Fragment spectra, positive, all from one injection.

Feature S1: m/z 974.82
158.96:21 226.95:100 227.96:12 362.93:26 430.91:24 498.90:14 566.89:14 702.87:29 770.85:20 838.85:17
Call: Ion formula probably C63H108NO6+. Retention 11.3 min.

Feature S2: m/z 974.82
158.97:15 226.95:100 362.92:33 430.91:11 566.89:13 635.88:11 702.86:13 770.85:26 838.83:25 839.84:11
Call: Ion formula probably C63H108NO6+. Retention 10.8 min.

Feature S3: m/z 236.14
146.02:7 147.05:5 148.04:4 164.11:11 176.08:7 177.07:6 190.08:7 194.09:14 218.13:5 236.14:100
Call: Ion formula probably C12H18N3O2+. This spectrum alone may not be enough to confirm it. Confidence 0.55. Retention 2.9 min.

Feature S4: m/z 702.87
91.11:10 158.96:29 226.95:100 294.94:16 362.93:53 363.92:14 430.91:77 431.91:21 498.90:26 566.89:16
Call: Probably not a sample metabolite as such: salt cluster ion, C10H6O16F6Na9+. Confidence 0.91. Retention 10.6 min.

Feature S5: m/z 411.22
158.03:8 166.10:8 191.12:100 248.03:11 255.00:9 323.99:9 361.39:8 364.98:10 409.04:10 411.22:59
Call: [M+H]+ of C23H27FN4O2, probably Risperidone, Cc1nc2n(c(=O)c1CCN1CCC(c3noc4cc(F)ccc34)CC1)CCCC2. Confidence 0.71. Retention 3.0 min.
Chance of each structure for C23H27FN4O2 [M+H]+: Risperidone, Cc1nc2n(c(=O)c1CCN1CCC(c3noc4cc(F)ccc34)CC1)CCCC2 71%; none of these 29%

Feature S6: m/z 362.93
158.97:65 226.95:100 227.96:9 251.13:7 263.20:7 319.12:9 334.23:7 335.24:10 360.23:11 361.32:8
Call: Reads as inorganic or metal-containing ion. Confidence 0.80. Retention 10.7 min.

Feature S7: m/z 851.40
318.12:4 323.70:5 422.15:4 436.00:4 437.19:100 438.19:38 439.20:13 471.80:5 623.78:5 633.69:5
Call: Ion formula probably C48H60NaO12+. A better scan would help confirm this. Confidence 0.72. Retention 4.8 min.

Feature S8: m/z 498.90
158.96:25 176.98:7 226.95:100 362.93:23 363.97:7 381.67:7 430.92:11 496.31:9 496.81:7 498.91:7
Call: Reads as inorganic or metal-containing ion. Confidence 0.80. Retention 10.7 min.

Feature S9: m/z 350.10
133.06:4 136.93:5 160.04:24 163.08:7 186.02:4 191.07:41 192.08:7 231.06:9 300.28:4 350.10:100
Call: [M+Na]+ of C18H17NO5, probably tranilast, COc1ccc(C=CC(=O)Nc2ccccc2C(=O)O)cc1OC. Likely class: Cinnamic acids and derivatives. Confidence 0.87. Retention 3.7 min.
Chance of each structure for C18H17NO5 [M+Na]+: tranilast, COc1ccc(C=CC(=O)Nc2ccccc2C(=O)O)cc1OC 87%; none of these 13%

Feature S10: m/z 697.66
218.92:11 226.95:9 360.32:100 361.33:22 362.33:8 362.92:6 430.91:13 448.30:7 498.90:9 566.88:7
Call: Ion formula C44H86N2NaO2+; adduct and structure open. A better scan would help confirm this. Confidence 0.97. Retention 10.5 min.

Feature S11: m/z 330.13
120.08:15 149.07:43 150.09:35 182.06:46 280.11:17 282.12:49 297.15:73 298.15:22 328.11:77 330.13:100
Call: Ion formula C17H20N3O2S+; adduct and structure open. Likely class: Benzimidazoles. Confidence 1.00. Retention 3.1 min.

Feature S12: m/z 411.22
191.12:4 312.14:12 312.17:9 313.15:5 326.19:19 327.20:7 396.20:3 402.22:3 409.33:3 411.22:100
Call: Tentatively Risperidone, Cc1nc2n(c(=O)c1CCN1CCC(c3noc4cc(F)ccc34)CC1)CCCC2 (C23H27FN4O2, [M+H]+). Confidence 0.58. Retention 11.1 min.

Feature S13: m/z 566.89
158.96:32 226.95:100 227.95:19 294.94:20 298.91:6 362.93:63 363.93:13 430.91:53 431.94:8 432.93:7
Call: Reads as inorganic or metal-containing ion. Confidence 0.80. Retention 10.9 min.

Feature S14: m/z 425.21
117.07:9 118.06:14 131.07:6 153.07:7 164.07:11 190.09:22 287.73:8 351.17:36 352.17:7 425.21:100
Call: [M+H]+ of C24H28N2O5; probably benazepril, CCOC(=O)C(CCc1ccccc1)NC1CCc2ccccc2N(CC(=O)O)C1=O or a near isomer. Likely class: Carboxylic acids and derivatives. Confidence 0.73. Retention 3.4 min.
Chance of each structure for C24H28N2O5 [M+H]+: benazepril, CCOC(=O)C(CCc1ccccc1)NC1CCc2ccccc2N(CC(=O)O)C1=O 73%; none of these 27%

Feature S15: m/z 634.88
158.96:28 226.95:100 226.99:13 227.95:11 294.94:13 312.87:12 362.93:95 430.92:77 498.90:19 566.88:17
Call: Reads as inorganic or metal-containing ion. Confidence 0.80. Retention 10.4 min.

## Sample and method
Mass spectrometer: maXis
Preparation in this study: Compounds in DMSO at 10 mM, pooled from plate wells, analysed by LC-MS/MS on a maXis qTOF.
Run type: standard
Source collection: NIH clinical collection plate
Material: pooled drug library compounds in DMSO
Extract: DMSO
Data set: FDA(Selleckchemicals) NIHcollectionIandII
